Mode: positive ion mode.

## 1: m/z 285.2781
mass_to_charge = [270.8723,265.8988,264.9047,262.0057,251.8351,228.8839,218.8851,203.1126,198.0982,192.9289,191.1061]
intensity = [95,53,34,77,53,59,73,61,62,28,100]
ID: Best ion formula, uncertain: C18H37O2+. Retention 12.5 min.

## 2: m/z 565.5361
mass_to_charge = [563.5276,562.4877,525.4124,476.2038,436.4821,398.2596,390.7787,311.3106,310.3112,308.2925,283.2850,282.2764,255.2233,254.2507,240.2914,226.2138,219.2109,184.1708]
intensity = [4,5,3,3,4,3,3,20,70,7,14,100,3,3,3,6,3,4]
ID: Best ion formula, uncertain: C36H70NO3+. The selected precursor is its M+1 isotope peak. Retention 11.9 min.

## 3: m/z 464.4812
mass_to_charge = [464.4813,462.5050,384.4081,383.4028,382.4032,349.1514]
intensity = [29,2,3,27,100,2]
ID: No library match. Formula candidates: C31H62NO+ (score 0.26, explains 30%). Retention 12.0 min.

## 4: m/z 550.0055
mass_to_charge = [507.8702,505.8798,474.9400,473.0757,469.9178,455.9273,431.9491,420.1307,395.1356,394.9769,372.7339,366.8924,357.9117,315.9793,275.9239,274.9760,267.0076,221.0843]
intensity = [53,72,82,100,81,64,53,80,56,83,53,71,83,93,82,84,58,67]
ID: Reads as inorganic or metal-containing ion. Retention 13.6 min.

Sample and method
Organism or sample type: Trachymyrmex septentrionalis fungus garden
Instrument: maXis
Method: C18 reversed phase, ESI, maXis Q-TOF
Extract: dichloromethane/methanol
Material: fungus garden
Title: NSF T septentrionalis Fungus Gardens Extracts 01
